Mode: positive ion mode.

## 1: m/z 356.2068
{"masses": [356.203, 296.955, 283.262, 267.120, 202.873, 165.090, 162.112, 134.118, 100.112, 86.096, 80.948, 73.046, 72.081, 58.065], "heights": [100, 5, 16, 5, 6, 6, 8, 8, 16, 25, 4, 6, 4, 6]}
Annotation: Low-mass fragments fit 162.112 C7H16NO3+, 134.118 C6H16NO2+, 100.112 C6H14N+, 86.096 C5H12N+, 72.081 C4H10N+, 58.065 C3H8N+. RT = 15.3 min CE 32.

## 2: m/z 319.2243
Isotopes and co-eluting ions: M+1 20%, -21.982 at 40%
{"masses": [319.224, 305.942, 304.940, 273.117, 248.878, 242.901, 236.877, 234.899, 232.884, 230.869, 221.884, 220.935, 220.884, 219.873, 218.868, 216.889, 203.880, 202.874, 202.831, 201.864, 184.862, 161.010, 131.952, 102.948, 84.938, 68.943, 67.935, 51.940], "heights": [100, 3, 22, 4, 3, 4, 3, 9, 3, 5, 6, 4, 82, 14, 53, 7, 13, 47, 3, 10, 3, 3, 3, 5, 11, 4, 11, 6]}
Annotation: Ion formula probably C18H32NaO3+. Another ion of the same compound would help confirm this. Some main peaks are unassigned, so the spectrum may be mixed. RT = 15.3 min CE 32.

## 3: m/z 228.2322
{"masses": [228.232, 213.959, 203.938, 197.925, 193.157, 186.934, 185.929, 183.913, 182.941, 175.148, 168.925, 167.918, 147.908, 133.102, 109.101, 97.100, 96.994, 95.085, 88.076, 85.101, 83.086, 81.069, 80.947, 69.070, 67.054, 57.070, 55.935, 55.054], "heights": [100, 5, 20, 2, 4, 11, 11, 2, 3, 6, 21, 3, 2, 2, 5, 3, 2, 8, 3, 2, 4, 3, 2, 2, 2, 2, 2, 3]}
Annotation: Ion formula C14H30NO+; adduct and structure open. A better scan would help confirm this. The spectrum may be mixed. RT = 15.3 min CE 32.

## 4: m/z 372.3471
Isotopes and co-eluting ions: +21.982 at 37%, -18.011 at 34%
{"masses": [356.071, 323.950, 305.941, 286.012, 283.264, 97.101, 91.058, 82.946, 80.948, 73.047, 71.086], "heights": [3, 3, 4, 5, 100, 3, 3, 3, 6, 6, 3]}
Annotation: Ion formula probably C22H46NO3+. Another ion of the same compound would help confirm this. RT = 15.3 min CE 32.
Peak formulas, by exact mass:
283.264: C18H35O2+ loss of C4H11NO

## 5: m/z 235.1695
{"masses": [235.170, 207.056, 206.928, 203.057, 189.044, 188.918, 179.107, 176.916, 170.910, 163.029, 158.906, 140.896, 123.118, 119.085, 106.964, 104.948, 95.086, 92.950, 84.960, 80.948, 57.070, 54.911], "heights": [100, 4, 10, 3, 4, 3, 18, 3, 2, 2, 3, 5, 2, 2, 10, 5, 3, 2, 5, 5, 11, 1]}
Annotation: Ion formula C15H23O2+; adduct and structure open. The spectrum may be mixed. RT = 15.3 min CE 32.

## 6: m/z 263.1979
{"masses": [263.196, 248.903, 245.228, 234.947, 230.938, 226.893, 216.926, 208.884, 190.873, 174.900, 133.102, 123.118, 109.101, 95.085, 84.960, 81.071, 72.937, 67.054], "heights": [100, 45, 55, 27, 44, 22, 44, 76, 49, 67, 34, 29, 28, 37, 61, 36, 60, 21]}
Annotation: Likely inorganic or metal-containing ion. The spectrum may be mixed. RT = 15.3 min CE 32.

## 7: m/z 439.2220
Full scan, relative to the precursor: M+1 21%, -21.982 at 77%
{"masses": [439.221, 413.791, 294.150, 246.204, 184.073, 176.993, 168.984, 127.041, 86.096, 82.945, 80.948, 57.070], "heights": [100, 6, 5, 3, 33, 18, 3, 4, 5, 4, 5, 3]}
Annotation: Low-mass fragments fit 86.096 C5H12N+, 57.070 C4H9+. RT = 15.3 min CE 32.

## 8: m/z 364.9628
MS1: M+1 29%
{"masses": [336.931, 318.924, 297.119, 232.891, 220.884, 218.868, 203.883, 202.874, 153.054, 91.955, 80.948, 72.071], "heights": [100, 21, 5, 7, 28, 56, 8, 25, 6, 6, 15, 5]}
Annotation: Likely inorganic or metal-containing ion. RT = 15.3 min CE 32.

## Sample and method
MS platform: Thermo Q Exactive HF-X Orbitrap
Sample: run type: pooled QC; material: Seminal plasma; chromatography: Reversed phase; Acquity UPLC HSS T3 C18 (100 x 2.1mm, 1.8um)
Project: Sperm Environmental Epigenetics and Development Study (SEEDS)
